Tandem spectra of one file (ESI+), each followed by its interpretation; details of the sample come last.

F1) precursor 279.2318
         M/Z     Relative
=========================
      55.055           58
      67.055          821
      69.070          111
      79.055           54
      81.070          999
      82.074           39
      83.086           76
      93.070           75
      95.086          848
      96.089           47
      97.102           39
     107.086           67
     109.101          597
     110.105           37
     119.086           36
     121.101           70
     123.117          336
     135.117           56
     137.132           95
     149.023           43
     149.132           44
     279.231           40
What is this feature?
Low-mass fragments fit 137.132 C10H17+, 123.117 C9H15+, 109.101 C8H13+, 107.086 C8H11+, 95.086 C7H11+, 93.070 C7H9+, 83.086 C6H11+, 81.070 C6H9+, 79.055 C6H7+. Formula: undetermined. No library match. Retention 414 s.

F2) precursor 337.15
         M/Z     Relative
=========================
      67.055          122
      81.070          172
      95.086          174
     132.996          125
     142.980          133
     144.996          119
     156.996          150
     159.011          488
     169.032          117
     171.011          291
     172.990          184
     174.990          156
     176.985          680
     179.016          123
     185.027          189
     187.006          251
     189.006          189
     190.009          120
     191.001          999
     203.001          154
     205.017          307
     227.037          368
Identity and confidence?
Low-mass fragments fit 95.086 C7H11+, 81.070 C6H9+. Formula: undetermined. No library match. Retention 415 s.

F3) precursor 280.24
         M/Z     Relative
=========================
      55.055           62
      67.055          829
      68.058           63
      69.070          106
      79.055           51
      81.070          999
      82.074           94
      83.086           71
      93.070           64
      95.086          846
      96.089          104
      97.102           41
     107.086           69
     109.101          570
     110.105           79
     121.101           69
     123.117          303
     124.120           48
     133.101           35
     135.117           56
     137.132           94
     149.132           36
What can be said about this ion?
Low-mass fragments fit 137.132 C10H17+, 123.117 C9H15+, 109.101 C8H13+, 107.086 C8H11+, 95.086 C7H11+, 93.070 C7H9+, 83.086 C6H11+, 81.070 C6H9+, 79.055 C6H7+. Formula: undetermined. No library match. Retention 415 s.

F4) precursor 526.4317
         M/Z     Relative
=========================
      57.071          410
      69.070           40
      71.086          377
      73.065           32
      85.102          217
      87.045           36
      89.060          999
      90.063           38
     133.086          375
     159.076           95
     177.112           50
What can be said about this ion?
Low-mass fragments fit 159.076 C6H11N2O3+, 89.060 C4H9O2+, 85.102 C6H13+, 71.086 C5H11+. Possible markers: 89.060 (polyethylene glycol unit). Formula: undetermined. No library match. Retention 415 s.

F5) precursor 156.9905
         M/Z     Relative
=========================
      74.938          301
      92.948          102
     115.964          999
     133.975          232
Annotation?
Reads as inorganic or metal-containing ion. Retention 418 s.

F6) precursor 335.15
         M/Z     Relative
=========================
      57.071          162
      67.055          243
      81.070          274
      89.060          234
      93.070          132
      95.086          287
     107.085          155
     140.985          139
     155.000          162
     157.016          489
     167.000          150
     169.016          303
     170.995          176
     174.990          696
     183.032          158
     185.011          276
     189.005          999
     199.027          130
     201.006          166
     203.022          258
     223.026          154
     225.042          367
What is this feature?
Likely nickel adduct ion: NiC16H27N3O+. A better scan would help confirm this. Retention 418 s.

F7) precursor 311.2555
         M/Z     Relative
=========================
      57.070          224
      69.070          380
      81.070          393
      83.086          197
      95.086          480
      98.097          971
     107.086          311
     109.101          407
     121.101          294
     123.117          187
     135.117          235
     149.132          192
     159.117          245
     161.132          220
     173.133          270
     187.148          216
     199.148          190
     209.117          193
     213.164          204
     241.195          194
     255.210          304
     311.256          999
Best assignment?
Low-mass fragments fit 109.101 C8H13+, 107.086 C8H11+, 98.097 C6H12N+, 95.086 C7H11+, 83.086 C6H11+, 81.070 C6H9+. Formula: undetermined. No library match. Retention 418 s.

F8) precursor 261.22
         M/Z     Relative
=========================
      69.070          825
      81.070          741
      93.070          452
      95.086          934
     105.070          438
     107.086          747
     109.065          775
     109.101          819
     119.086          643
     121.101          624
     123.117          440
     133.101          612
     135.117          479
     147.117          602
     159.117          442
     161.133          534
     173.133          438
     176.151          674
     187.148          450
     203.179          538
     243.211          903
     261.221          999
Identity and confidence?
Low-mass fragments fit 173.133 C13H17+, 161.133 C12H17+, 159.117 C12H15+, 147.117 C11H15+, 123.117 C9H15+, 119.086 C9H11+, 109.101 C8H13+, 109.065 C7H9O+, 107.086 C8H11+, 105.070 C8H9+, 95.086 C7H11+, 93.070 C7H9+, 81.070 C6H9+. Formula: undetermined. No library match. Retention 420 s.

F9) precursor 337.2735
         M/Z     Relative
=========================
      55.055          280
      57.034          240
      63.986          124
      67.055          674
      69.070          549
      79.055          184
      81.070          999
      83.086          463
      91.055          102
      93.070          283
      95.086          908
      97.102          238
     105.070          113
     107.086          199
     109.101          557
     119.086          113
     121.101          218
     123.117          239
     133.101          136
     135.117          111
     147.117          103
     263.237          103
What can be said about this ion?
Low-mass fragments fit 147.117 C11H15+, 123.117 C9H15+, 119.086 C9H11+, 109.101 C8H13+, 107.086 C8H11+, 105.070 C8H9+, 97.102 C7H13+, 95.086 C7H11+, 93.070 C7H9+, 83.086 C6H11+, 81.070 C6H9+, 79.055 C6H7+. Formula: undetermined. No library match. Retention 421 s.

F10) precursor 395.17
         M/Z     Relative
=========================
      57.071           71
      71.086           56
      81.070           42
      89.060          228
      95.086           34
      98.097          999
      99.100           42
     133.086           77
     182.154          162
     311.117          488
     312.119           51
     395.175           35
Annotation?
Low-mass fragments fit 98.097 C6H12N+, 89.060 C4H9O2+. Possible markers: 89.060 (polyethylene glycol unit). Formula: undetermined. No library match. Retention 425 s.

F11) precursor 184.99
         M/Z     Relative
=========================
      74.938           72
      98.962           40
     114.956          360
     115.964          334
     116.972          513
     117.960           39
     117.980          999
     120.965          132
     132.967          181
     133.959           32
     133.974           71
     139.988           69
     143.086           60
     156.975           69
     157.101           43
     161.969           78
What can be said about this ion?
Reads as inorganic or metal-containing ion. Retention 426 s.

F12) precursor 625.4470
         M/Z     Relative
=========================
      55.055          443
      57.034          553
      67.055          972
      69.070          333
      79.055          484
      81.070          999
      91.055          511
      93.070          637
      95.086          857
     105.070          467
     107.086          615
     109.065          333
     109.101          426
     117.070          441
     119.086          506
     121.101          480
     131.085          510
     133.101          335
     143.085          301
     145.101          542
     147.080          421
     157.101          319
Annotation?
Low-mass fragments fit 157.101 C12H13+, 147.080 C10H11O+, 145.101 C11H13+, 143.085 C11H11+, 131.085 C10H11+, 119.086 C9H11+, 117.070 C9H9+, 109.101 C8H13+, 109.065 C7H9O+, 107.086 C8H11+, 105.070 C8H9+, 95.086 C7H11+, 93.070 C7H9+, 91.055 C7H7+, 81.070 C6H9+, 79.055 C6H7+. Possible markers: 91.055 (benzyl or tropylium). Formula: undetermined. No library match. Retention 426 s.

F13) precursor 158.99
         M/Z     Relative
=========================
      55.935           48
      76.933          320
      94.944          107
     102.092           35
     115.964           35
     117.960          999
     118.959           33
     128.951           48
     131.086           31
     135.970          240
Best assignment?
Reads as inorganic or metal-containing ion. Retention 427 s.

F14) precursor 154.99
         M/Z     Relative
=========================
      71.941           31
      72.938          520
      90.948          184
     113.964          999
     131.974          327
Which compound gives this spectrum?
Reads as inorganic or metal-containing ion. Retention 428 s.

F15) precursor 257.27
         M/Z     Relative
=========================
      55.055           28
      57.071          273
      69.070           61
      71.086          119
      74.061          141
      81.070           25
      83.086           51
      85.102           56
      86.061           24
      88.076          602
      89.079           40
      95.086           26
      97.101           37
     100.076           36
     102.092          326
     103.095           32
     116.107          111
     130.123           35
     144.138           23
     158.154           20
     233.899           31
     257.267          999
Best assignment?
Formula: undetermined. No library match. Retention 428 s.

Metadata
Source: Euphorbiaceae
Acquired on: Q-Exactive Plus
Preparation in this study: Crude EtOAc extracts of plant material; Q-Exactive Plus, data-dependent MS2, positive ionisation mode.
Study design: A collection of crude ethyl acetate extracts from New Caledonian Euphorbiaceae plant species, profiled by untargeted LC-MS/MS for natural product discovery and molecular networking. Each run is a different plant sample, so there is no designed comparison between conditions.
Extract: ethyl acetate
Method: Q-Exactive Plus, ddMS2, positive mode
Setting: New Caledonia
Material: plant crude extract
Title: New Caledonian Euphorbiaceae part1
Keywords: euphorbiaceae, new-caledonia
MassIVE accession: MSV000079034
